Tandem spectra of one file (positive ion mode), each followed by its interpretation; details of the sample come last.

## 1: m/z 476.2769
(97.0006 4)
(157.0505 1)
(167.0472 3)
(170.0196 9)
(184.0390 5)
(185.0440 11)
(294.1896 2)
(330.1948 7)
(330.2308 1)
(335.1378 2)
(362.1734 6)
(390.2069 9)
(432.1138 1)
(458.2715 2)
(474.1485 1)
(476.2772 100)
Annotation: Tentative composition C26H34N7O2+. Confidence 0.59. Retention time: 14.1 min.
Fragment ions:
157.0505 = C8H5N4+
184.0390 = C11H6NO2+
294.1896 = C14H24N5O2+
330.1948 = C22H24N3+
362.1734 = C19H20N7O+
476.2772 = C26H34N7O2+ (precursor)
Candidates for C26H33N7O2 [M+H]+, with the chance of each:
CCN1C=CN(c2ccc(Nc3ncc4c(C)c(C(C)O)c(=O)n(C5CCCC5)c4n3)nc2)CC1 (in silico) 13%
not listed 87%

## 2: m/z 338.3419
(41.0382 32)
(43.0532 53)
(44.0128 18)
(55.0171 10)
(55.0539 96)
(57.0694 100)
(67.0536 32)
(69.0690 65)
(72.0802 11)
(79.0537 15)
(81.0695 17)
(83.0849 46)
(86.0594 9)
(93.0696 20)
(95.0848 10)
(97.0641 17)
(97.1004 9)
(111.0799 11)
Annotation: C22H44NO+; most likely C22H43NO as [M+H]+. No structure assigned. Class: Fatty Acyls. Confidence 0.92. Retention time: 14.1 min.
Fragment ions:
41.0382 = C3H5+
43.0532 = C3H7+
44.0128 = CH2NO+
55.0171 = C3H3O+
55.0539 = C4H7+
57.0694 = C4H9+
67.0536 = C5H7+
69.0690 = C5H9+
72.0802 = C4H10N+
79.0537 = C6H7+
81.0695 = C6H9+
83.0849 = C6H11+
86.0594 = C4H8NO+
93.0696 = C7H9+
95.0848 = C7H11+
97.0641 = C6H9O+
97.1004 = C7H13+
111.0799 = C7H11O+

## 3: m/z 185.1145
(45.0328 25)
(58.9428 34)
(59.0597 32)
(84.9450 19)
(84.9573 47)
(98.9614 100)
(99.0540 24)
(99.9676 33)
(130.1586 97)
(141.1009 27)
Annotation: Reads as inorganic or metal-containing ion. A better scan would help confirm this. Confidence 0.78. Retention time: 14.3 min.

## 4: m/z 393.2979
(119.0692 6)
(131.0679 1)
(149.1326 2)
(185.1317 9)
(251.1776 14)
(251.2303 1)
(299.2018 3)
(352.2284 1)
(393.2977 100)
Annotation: Tentative composition C24H41O4+. A better scan would help confirm this. Retention time: 14.4 min.

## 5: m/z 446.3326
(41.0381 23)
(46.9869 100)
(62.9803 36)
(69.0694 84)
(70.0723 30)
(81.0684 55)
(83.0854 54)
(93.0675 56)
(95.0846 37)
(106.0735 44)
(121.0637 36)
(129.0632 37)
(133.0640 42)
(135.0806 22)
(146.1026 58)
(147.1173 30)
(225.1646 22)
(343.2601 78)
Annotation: Tentative composition C28H45O4+. What was isolated is the M+1 isotope of that ion. Confidence 0.70. Retention time: 14.4 min.

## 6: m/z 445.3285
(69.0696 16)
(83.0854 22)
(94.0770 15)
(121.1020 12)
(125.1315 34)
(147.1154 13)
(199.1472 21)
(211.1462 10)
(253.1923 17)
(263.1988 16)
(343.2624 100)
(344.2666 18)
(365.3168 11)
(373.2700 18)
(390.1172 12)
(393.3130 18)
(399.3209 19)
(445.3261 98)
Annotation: C28H45O4+; most likely C28H44O4 as [M+H]+. No structure assigned. Confidence 0.72. Retention time: 14.4 min.
Fragment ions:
69.0696 = C5H9+
83.0854 = C6H11+
121.1020 = C9H13+
125.1315 = C9H17+
147.1154 = C11H15+
199.1472 = C15H19+
211.1462 = C16H19+
263.1988 = C17H27O2+
343.2624 = C23H35O2+
365.3168 = C27H41+ (CH4O4 lost)
373.2700 = C24H37O3+ (C4H8O lost)
445.3261 = C28H45O4+ (precursor)
Candidates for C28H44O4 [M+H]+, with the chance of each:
CC(C)C(C)C=CC(C)C1CCC2C3=CC(O)C45CC(O)CCC4(C)C3(CCC21C)OO5 38%
CC(C)C(C)C=CC(C)C1CCC2C1(C)CCC13OC21C(O)C1OC12CC(O)CCC23C 9%
CC1(C2CCC3C4CC=C5CC(OC6CCCCO6)CCC5(C)C4CCC32C)OCCO1 5%
not listed 48%

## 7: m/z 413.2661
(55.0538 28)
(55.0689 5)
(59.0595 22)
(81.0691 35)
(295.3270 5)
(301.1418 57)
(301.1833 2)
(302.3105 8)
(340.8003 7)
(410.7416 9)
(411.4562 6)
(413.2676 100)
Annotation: Tentatively Diisooctyl phthalate, CC(C)CCCCCOC(=O)c1ccccc1C(=O)OCCCCCC(C)C or a related isomer (C24H38O4, [M+Na]+). Class: Benzene and substituted derivatives. Confidence 0.60. Retention time: 14.5 min.
Fragment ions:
55.0538 = C4H7+
81.0691 = C6H9+
301.1418 = C16H22NaO4+
413.2676 = C24H38NaO4+ (precursor)
Candidates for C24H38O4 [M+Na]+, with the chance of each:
Dioctyl Phthalate, CCCCCCCCOC(=O)c1ccccc1C(=O)OCCCCCCCC 30%
Diisooctyl phthalate, CC(C)CCCCCOC(=O)c1ccccc1C(=O)OCCCCCC(C)C 3%
not listed 67%

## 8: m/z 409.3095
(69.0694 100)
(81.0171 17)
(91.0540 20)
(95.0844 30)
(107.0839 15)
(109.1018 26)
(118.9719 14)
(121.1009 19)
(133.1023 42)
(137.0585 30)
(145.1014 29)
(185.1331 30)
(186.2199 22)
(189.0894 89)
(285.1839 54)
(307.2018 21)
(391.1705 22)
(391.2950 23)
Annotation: Tentative composition C28H41O2+. Confidence 0.69. Retention time: 14.5 min.
Fragment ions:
69.0694 = C5H9+
91.0540 = C7H7+
95.0844 = C7H11+
109.1018 = C8H13+
121.1009 = C9H13+
137.0585 = C8H9O2+
145.1014 = C11H13+
185.1331 = C14H17+
189.0894 = C12H13O2+
285.1839 = C19H25O2+

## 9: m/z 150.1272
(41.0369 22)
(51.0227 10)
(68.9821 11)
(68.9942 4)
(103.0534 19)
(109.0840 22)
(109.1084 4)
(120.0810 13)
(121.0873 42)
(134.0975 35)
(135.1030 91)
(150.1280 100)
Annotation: The ion is C10H16N+. A better scan would help confirm this. Confidence 0.97. Retention time: 14.6 min.
Fragment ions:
51.0227 = C4H3+ (C6H13N lost)
120.0810 = C8H10N+ (C2H6 lost)
150.1280 = C10H16N+ (precursor)

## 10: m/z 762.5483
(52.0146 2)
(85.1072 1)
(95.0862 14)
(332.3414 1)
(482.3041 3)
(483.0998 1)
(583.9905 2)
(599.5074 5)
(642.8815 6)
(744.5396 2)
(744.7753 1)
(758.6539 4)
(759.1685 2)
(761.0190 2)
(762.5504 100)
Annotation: Tentative composition C42H77NNaO9+. Another ion of the same compound would help confirm this. Confidence 0.81. Retention time: 14.7 min.
Fragment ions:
52.0146 = CH3NNa+
95.0862 = C7H11+
482.3041 = C24H45NNaO7+
744.5396 = C42H75NNaO8+ (H2O lost)
762.5504 = C42H77NNaO9+ (precursor)

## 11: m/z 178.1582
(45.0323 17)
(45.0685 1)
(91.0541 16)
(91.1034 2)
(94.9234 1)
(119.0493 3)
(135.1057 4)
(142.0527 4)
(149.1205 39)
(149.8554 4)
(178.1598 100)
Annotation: C12H20N+; most likely C12H19N as [M+H]+. No structure assigned. Confidence 0.89. Retention time: 14.7 min.
Fragment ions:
91.0541 = C7H7+ (C5H13N lost)
178.1598 = C12H20N+ (precursor)
Candidates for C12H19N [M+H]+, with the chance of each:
4-methyl-2,6-dipropylpyridine, CCCc1cc(C)cc(CCC)n1 20%
2-butan-2-yl-6-propylpyridine, CCCc1cccc(C(C)CC)n1 4%
not listed 76%

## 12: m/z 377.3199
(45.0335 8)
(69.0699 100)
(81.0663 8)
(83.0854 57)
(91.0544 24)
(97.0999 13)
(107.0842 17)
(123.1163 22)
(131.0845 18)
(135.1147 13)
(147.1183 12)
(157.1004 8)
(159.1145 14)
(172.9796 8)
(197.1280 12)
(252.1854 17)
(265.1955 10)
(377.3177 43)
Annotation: Tentative composition C28H41+. Confidence 0.81. Retention time: 14.8 min.
Fragment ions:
69.0699 = C5H9+
83.0854 = C6H11+
91.0544 = C7H7+
97.0999 = C7H13+
107.0842 = C8H11+
123.1163 = C9H15+
131.0845 = C10H11+
157.1004 = C12H13+
265.1955 = C20H25+
377.3177 = C28H41+ (precursor)

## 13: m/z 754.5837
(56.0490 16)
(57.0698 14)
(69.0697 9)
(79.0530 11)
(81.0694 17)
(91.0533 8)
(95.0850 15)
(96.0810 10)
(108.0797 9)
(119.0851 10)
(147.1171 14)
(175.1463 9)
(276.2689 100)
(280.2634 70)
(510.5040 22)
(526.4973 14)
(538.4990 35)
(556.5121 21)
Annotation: C43H80NO9+; most likely C43H79NO9 as [M+H]+. No structure assigned. Confidence 0.88. Retention time: 15.0 min.
Fragment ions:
56.0490 = C3H6N+
57.0698 = C4H9+
69.0697 = C5H9+
79.0530 = C6H7+
81.0694 = C6H9+
91.0533 = C7H7+
95.0850 = C7H11+
96.0810 = C6H10N+
108.0797 = C7H10N+
119.0851 = C9H11+
147.1171 = C11H15+
175.1463 = C13H19+
276.2689 = C19H34N+
280.2634 = C18H34NO+
510.5040 = C36H64N+
526.4973 = C36H64NO+

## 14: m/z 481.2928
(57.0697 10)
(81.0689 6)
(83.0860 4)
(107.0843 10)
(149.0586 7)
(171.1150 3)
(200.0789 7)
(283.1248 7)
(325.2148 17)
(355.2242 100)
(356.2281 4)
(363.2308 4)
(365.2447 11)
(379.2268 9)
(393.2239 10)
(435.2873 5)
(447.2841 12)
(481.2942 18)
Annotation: C28H42NaO5+; most likely C28H42O5 as [M+Na]+. No structure assigned. A better scan would help confirm this. Confidence 0.73. Retention time: 15.0 min.
Fragment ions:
57.0697 = C4H9+
81.0689 = C6H9+
107.0843 = C8H11+
149.0586 = C9H9O2+
379.2268 = C25H31O3+
435.2873 = C27H40NaO3+ (CH2O2 lost)
481.2942 = C28H42NaO5+ (precursor)
Candidates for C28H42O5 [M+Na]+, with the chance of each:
Chaxine B, CC(C)C(C)C=CC(C)C1CCC2C(=CC(=O)OC3(C)CCC(O)CC3=O)C(=O)CCC21C 29%
not listed 71%

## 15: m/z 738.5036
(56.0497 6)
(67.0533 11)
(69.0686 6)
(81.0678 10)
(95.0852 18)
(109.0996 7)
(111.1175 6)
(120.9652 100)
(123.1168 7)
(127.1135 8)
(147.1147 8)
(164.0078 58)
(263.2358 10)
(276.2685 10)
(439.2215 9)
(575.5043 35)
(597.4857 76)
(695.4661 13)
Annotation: The ion is C39H74NNaO8P+. Class: Glycerophospholipids. Confidence 0.97. Retention time: 15.2 min.
Fragment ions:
56.0497 = C3H6N+
67.0533 = C5H7+
69.0686 = C5H9+
95.0852 = C7H11+
111.1175 = C8H15+
123.1168 = C9H15+
164.0078 = C2H8NNaO4P+
276.2685 = C19H34N+
439.2215 = C21H37NaO6P+
695.4661 = C37H69NaO8P+ (C2H5N lost)

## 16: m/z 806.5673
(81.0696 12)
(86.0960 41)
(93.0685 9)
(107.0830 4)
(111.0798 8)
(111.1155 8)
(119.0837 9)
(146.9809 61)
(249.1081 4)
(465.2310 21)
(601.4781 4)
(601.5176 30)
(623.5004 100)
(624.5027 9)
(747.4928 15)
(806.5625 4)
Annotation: Tentative composition C44H82NNaO8P+. Class: Glycerophospholipids. Confidence 0.63. Retention time: 15.3 min.
Fragment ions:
81.0696 = C6H9+
86.0960 = C5H12N+
111.0798 = C7H11O+
111.1155 = C8H15+
146.9809 = C2H5NaO4P+
249.1081 = C12H18NaO4+
747.4928 = C41H73NaO8P+ (C3H9N lost)
806.5625 = C44H82NNaO8P+ (precursor)

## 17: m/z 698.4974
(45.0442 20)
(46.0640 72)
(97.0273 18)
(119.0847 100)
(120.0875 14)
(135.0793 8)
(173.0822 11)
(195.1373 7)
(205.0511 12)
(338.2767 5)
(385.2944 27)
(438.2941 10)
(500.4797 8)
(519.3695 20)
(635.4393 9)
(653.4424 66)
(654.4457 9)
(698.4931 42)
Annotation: Mass differences fit C2H7N to 653.4424. By mass alone: 46.0640 C2H8N+. Formula: undetermined. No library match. Retention time: 15.5 min.

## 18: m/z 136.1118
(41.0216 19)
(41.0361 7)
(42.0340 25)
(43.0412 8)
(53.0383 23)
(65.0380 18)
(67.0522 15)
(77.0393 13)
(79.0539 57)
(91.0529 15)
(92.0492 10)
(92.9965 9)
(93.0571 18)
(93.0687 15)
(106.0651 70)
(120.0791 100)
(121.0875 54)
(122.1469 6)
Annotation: The ion is C9H14N+. Confidence 1.00. Retention time: 15.6 min.
Fragment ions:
42.0340 = C2H4N+ (C7H10 lost)
53.0383 = C4H5+ (C5H9N lost)
65.0380 = C5H5+ (C4H9N lost)
77.0393 = C6H5+ (C3H9N lost)
79.0539 = C6H7+ (C3H7N lost)
91.0529 = C7H7+ (C2H7N lost)
92.0492 = C6H6N+ (C3H8 lost)
93.0687 = C7H9+ (C2H5N lost)
106.0651 = C7H8N+ (C2H6 lost)

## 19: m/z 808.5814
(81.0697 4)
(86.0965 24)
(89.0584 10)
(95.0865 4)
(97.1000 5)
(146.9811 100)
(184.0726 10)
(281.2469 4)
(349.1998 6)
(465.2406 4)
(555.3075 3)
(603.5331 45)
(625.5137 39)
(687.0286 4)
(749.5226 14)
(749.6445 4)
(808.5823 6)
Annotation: Tentative composition C44H84NNaO8P+. Class: Glycerophospholipids. Confidence 0.77. Retention time: 15.7 min.
Fragment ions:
86.0965 = C5H12N+
97.1000 = C7H13+
146.9811 = C2H5NaO4P+
281.2469 = C18H33O2+
808.5823 = C44H84NNaO8P+ (precursor)

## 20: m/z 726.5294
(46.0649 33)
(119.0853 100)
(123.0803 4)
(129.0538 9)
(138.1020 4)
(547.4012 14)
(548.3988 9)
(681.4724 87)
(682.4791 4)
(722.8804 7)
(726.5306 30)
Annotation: Mass differences fit C2H7N to 681.4724. By mass alone: 119.0853 C9H11+, 46.0649 C2H8N+. Formula: undetermined. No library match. Retention time: 15.9 min.

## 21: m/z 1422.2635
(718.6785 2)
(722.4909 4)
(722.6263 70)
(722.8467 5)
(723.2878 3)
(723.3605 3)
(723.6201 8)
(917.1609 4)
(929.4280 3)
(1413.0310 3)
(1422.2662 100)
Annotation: The ion is C84H170N2NaO12+. Another ion of the same compound would help confirm this. Retention time: 16.1 min.

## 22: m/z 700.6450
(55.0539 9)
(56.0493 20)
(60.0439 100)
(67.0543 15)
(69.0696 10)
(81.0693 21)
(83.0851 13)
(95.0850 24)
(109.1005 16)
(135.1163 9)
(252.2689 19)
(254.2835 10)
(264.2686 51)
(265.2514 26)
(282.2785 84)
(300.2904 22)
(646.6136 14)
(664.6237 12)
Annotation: C42H86NO6+; most likely C42H85NO6 as [M+H]+. No structure assigned. Class: Sphingolipids. Confidence 0.88. Retention time: 16.1 min.
Fragment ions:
55.0539 = C4H7+
56.0493 = C3H6N+
60.0439 = C2H6NO+
67.0543 = C5H7+
69.0696 = C5H9+
81.0693 = C6H9+
83.0851 = C6H11+
95.0850 = C7H11+
109.1005 = C8H13+
135.1163 = C10H15+
252.2689 = C17H34N+
254.2835 = C17H36N+
264.2686 = C18H34N+
265.2514 = C18H33O+
282.2785 = C18H36NO+
300.2904 = C18H38NO2+
646.6136 = C42H80NO3+ (3 H2O lost)
664.6237 = C42H82NO4+ (2 H2O lost)

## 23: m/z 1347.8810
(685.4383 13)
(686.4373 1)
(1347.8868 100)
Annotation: The ion is C84H126NaO8P2+. Another ion of the same compound would help confirm this. Retention time: 16.2 min.

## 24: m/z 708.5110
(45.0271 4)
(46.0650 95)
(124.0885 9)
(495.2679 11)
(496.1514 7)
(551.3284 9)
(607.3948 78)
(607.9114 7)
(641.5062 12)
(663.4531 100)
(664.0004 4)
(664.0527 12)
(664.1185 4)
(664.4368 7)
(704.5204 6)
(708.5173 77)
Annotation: Mass differences fit C2H7N to 663.4531. By mass alone: 46.0650 C2H8N+. Formula: undetermined. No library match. Retention time: 16.3 min.

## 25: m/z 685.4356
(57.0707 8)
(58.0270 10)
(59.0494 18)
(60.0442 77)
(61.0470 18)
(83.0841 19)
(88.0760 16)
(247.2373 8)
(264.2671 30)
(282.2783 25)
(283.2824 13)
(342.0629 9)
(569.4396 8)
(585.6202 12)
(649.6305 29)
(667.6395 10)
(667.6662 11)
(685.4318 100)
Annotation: The ion is C42H63NaO4P+. Another ion of the same compound would help confirm this. Some main peaks are unassigned, so the spectrum may be mixed. Retention time: 16.4 min.

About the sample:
Source: Aspergillus section Flavi
Instrument: Agilent Quadrupole Time-of-Flight LC/MS
Material: agar culture plugs
Medium: Czapek yeast agar (CYA)
Time: 7 days
Extract: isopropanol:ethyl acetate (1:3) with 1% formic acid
Study: Chemodiversity in Aspergillus section Flavi
MassIVE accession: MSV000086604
